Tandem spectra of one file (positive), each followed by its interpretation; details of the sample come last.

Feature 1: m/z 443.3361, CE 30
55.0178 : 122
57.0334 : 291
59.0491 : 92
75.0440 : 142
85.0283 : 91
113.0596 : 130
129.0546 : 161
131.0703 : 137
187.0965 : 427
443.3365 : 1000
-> Fragments with one fitting formula: 131.0703 C6H11O3+, 129.0546 C6H9O3+, 113.0596 C6H9O2+, 85.0283 C4H5O2+, 75.0440 C3H7O2+, 59.0491 C3H7O+, 57.0334 C3H5O+, 55.0178 C3H3O+. Ranked ion formulas (unconfirmed): C25H47O6+ (77% of fragment height).

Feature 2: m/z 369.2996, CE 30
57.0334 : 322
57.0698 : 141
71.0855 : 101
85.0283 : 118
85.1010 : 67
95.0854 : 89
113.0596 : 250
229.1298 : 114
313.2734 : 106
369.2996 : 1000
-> Best ion formula, uncertain: C22H41O4+.
Peaks:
  m/z 57.0334 C3H5O+
  m/z 57.0698 C4H9+
  m/z 71.0855 C5H11+
  m/z 85.0283 C4H5O2+
  m/z 85.1010 C6H13+
  m/z 95.0854 C7H11+
  m/z 113.0596 C6H9O2+
  m/z 313.2734 C19H37O3+
  m/z 369.2996 C22H41O4+ (precursor)

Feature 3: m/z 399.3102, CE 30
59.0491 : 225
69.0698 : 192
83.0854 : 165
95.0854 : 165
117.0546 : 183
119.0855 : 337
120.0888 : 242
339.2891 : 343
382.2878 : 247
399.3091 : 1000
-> Best ion formula, uncertain: C23H43O5+.
Peaks:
  m/z 59.0491 C3H7O+
  m/z 69.0698 C5H9+
  m/z 83.0854 C6H11+
  m/z 95.0854 C7H11+
  m/z 117.0546 C5H9O3+
  m/z 119.0855 C9H11+
  m/z 339.2891 C21H39O3+
  m/z 399.3091 C23H43O5+ (precursor)

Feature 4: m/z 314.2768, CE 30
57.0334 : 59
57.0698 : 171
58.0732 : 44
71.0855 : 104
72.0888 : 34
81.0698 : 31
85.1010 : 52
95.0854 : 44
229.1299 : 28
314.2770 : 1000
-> Probably MG 16:0, C19H38O4, as [M+H-H2O]+. The selected precursor is its M+1 isotope peak.

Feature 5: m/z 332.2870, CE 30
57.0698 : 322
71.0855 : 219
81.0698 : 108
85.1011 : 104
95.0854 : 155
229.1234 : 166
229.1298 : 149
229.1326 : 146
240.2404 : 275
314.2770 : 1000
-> Precursor loses H2O to 314.2770. Fragments with one fitting formula: 95.0854 C7H11+, 85.1011 C6H13+, 81.0698 C6H9+, 71.0855 C5H11+, 57.0698 C4H9+.

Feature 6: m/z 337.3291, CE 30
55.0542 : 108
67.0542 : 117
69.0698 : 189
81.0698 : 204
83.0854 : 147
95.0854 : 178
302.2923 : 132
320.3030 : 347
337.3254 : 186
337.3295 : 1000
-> Composition C22H42NO+; not identified further. The selected precursor is its M+1 isotope peak.

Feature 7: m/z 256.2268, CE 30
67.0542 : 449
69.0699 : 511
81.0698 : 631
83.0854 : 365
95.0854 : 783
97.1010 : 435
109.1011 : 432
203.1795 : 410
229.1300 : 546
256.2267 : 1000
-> C15H30NO2+; most likely C15H26O2 as [M+NH4]+. No structure assigned.
Peaks:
  m/z 67.0542 C5H7+
  m/z 69.0699 C5H9+
  m/z 81.0698 C6H9+
  m/z 83.0854 C6H11+
  m/z 95.0854 C7H11+
  m/z 97.1010 C7H13+
  m/z 109.1011 C8H13+
  m/z 203.1795 C15H23+
  m/z 256.2267 C15H30NO2+ (precursor)

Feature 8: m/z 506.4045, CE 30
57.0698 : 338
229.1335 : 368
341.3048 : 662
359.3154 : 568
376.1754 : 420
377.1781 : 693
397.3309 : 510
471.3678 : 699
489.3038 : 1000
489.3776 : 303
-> Best ion formula, uncertain: C27H56NO7+.
Peaks:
  m/z 57.0698 C4H9+
  m/z 341.3048 C21H41O3+
  m/z 359.3154 C21H43O4+
  m/z 397.3309 C24H45O4+
  m/z 471.3678 C27H51O6+
  m/z 489.3776 C27H53O7+

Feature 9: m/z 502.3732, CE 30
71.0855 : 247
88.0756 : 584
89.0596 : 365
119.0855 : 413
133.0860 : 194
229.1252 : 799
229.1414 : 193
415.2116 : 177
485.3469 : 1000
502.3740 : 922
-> Best ion formula, uncertain: C27H52NO7+.
Peaks:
  m/z 71.0855 C5H11+
  m/z 119.0855 C9H11+
  m/z 485.3469 C27H49O7+
  m/z 502.3740 C27H52NO7+ (precursor)

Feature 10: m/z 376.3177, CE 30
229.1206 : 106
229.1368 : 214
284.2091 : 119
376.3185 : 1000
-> Composition C22H43NNaO2+; not identified further. Another ion of the same compound would help confirm this.

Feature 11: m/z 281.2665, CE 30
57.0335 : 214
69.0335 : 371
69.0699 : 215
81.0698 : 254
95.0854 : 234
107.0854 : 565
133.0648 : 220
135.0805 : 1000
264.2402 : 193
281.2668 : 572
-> Composition C18H34NO+; not identified further. The selected precursor is its M+1 isotope peak.

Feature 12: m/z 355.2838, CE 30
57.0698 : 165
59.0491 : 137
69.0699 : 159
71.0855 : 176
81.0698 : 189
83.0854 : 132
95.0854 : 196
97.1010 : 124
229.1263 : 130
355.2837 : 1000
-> Fragments with one fitting formula: 97.1010 C7H13+, 95.0854 C7H11+, 83.0854 C6H11+, 81.0698 C6H9+, 71.0855 C5H11+, 69.0699 C5H9+, 59.0491 C3H7O+, 57.0698 C4H9+.

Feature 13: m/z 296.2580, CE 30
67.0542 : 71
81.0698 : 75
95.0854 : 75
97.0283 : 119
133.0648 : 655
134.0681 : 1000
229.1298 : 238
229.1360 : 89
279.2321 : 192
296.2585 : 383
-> Best ion formula, uncertain: C18H34NO2+.

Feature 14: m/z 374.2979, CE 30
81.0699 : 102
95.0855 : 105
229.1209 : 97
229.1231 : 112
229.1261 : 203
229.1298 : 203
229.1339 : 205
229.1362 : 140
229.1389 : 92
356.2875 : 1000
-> Precursor loses H2O to 356.2875. Fragments with one fitting formula: 95.0855 C7H11+, 81.0699 C6H9+.

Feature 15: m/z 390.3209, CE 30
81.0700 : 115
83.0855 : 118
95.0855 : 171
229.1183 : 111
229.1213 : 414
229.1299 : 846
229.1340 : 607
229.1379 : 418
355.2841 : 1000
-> Best ion formula, uncertain: C21H44NO5+. Some main peaks are unassigned, so the spectrum may be mixed.

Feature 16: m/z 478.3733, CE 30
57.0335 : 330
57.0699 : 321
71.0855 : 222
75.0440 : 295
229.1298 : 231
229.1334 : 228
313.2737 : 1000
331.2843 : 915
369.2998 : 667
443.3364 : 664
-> Best ion formula, uncertain: C25H52NO7+.
Peaks:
  m/z 57.0335 C3H5O+
  m/z 57.0699 C4H9+
  m/z 71.0855 C5H11+
  m/z 75.0440 C3H7O2+
  m/z 313.2737 C19H37O3+
  m/z 331.2843 C19H39O4+
  m/z 369.2998 C22H41O4+
  m/z 443.3364 C25H47O6+

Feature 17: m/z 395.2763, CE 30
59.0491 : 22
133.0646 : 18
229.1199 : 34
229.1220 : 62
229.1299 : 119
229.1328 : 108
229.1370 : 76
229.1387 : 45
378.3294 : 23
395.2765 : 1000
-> Best ion formula, uncertain: C21H40NaO5+. Another ion of the same compound would help confirm this.

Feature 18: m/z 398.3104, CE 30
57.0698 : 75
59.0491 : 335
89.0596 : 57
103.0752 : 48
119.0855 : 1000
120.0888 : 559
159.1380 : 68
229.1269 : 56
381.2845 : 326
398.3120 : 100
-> C19H44NO7+; most likely C19H40O7 as [M+NH4]+. No structure assigned.
Peaks:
  m/z 57.0698 C4H9+
  m/z 59.0491 C3H7O+
  m/z 89.0596 C4H9O2+
  m/z 103.0752 C5H11O2+
  m/z 119.0855 C9H11+
  m/z 159.1380 C9H19O2+
  m/z 381.2845 C19H41O7+
  m/z 398.3120 C19H44NO7+ (precursor)
Structure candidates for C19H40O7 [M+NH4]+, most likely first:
  0.11 CCCCOCCOCCOCCOCCOCCOCCOCCC
  0.09 CCCCCCOCCOCCOCCOCCOCCOCCOC
  0.80 other

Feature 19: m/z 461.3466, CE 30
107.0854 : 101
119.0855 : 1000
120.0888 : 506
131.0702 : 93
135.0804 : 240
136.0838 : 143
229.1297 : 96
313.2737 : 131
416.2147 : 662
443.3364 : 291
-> Best ion formula, uncertain: C25H49O7+. Another ion of the same compound would help confirm this.
Peaks:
  m/z 107.0854 C8H11+
  m/z 119.0855 C9H11+
  m/z 131.0702 C6H11O3+
  m/z 135.0804 C9H11O+
  m/z 313.2737 C19H37O3+
  m/z 443.3364 C25H47O6+

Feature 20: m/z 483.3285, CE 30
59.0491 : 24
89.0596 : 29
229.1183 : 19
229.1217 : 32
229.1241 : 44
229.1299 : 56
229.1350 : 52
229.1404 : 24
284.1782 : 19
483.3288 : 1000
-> Best ion formula, uncertain: C25H48NaO7+. Another ion of the same compound would help confirm this.

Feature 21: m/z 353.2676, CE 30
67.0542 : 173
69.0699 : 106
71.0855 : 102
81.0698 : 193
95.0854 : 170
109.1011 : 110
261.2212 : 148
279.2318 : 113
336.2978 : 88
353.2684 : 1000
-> A weak lead: MG 18:3, C21H36O4, [M+H]+.
Peaks:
  m/z 67.0542 C5H7+
  m/z 69.0699 C5H9+
  m/z 71.0855 C5H11+
  m/z 81.0698 C6H9+
  m/z 95.0854 C7H11+
  m/z 109.1011 C8H13+
  m/z 261.2212 C18H29O+
  m/z 279.2318 C18H31O2+
  m/z 353.2684 C21H37O4+ (precursor)

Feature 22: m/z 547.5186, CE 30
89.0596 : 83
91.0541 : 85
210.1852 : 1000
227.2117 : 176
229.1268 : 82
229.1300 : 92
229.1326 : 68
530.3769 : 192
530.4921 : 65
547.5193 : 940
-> Ranked ion formulas (unconfirmed): C35H67N2O2+ (67% of fragment height). If C35H67N2O2+: fragment formulas: 530.4921 C35H64NO2+, 227.2117 C13H27N2O+, 210.1852 C13H24NO+, 91.0541 C7H7+.

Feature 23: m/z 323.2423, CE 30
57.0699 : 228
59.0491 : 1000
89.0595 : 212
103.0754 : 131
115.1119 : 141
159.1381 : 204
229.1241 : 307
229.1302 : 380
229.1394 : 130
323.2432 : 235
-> Fragments with one fitting formula: 159.1381 C9H19O2+, 115.1119 C7H15O+, 103.0754 C5H11O2+, 89.0595 C4H9O2+, 59.0491 C3H7O+, 57.0699 C4H9+. Possible markers: 89.0595 (polyethylene glycol unit).

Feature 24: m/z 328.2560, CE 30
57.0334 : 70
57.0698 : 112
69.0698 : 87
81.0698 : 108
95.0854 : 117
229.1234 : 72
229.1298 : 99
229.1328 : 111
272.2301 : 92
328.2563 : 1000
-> Composition C19H35O4+; not identified further. The selected precursor is its M+1 isotope peak.

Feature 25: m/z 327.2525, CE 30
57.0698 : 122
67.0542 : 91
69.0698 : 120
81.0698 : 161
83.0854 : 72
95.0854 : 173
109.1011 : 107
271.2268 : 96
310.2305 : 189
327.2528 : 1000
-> Composition C19H35O4+; not identified further.
Peaks:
  m/z 57.0698 C4H9+
  m/z 67.0542 C5H7+
  m/z 69.0698 C5H9+
  m/z 81.0698 C6H9+
  m/z 83.0854 C6H11+
  m/z 95.0854 C7H11+
  m/z 109.1011 C8H13+
  m/z 271.2268 C16H31O3+
  m/z 327.2528 C19H35O4+ (precursor)

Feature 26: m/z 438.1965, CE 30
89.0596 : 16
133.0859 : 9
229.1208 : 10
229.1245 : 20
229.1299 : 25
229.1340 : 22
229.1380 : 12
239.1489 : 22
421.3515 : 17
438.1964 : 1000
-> Fragments with one fitting formula: 133.0859 C6H13O3+, 89.0596 C4H9O2+. Possible markers: 133.0859 (polyethylene glycol unit), 89.0596 (polyethylene glycol unit).

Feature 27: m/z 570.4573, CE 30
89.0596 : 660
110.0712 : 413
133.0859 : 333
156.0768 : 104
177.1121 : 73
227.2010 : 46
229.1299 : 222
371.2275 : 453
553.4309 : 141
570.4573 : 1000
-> Best ion formula, uncertain: C29H64NO9+. The call may need more than this one scan.
Peaks:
  m/z 89.0596 C4H9O2+
  m/z 133.0859 C6H13O3+
  m/z 177.1121 C8H17O4+
  m/z 227.2010 C14H27O2+
  m/z 371.2275 C16H35O9+
  m/z 553.4309 C29H61O9+
  m/z 570.4573 C29H64NO9+ (precursor)

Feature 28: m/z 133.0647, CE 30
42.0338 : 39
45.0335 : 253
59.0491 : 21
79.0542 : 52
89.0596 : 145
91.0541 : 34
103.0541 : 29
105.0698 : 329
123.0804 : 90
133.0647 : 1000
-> Best ion formula, uncertain: C9H9O+. The call may need more than this one scan.
Peaks:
  m/z 45.0335 C2H5O+
  m/z 79.0542 C6H7+
  m/z 91.0541 C7H7+
  m/z 103.0541 C8H7+
  m/z 105.0698 C8H9+
  m/z 133.0647 C9H9O+ (precursor)
Structure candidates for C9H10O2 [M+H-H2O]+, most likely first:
  0.32 3,5-dimethylbenzoic acid, Cc1cc(C)cc(C(=O)O)c1
  0.04 3,4-Dimethylbenzoic acid, Cc1ccc(C(=O)O)cc1C
  0.64 other

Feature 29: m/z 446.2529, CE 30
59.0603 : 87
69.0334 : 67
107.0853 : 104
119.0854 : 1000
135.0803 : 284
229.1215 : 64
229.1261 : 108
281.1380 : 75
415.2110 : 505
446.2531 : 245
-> C25H36NO6+; most likely C25H32O6 as [M+NH4]+. No structure assigned.
Peaks:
  m/z 69.0334 C4H5O+
  m/z 107.0853 C8H11+
  m/z 119.0854 C9H11+
  m/z 135.0803 C9H11O+
  m/z 281.1380 C15H21O5+
  m/z 415.2110 C24H31O6+
  m/z 446.2531 C25H36NO6+ (precursor)
Structure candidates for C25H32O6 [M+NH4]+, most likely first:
  0.13 Cc1ccc(C2OC(C(O)CO)C3OC(c4ccc(C)c(C)c4)OC(C)C3O2)cc1C
  0.09 Cc1ccc(C2OC3COC(c4ccc(C(C)C)cc4)OC3C(C(O)CO)O2)cc1C
  0.05 Cc1ccc(C2OCC3OC(c4ccc(C(C)C)cc4)OC(C(O)CO)C3O2)cc1C
  0.73 other

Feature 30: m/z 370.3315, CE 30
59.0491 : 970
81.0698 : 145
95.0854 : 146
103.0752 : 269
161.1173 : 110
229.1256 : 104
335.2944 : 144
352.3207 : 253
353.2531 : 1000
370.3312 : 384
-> Best ion formula, uncertain: C22H44NO3+.
Peaks:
  m/z 59.0491 C3H7O+
  m/z 81.0698 C6H9+
  m/z 95.0854 C7H11+
  m/z 103.0752 C5H11O2+
  m/z 161.1173 C8H17O3+
  m/z 335.2944 C22H39O2+
  m/z 352.3207 C22H42NO2+
  m/z 370.3312 C22H44NO3+ (precursor)
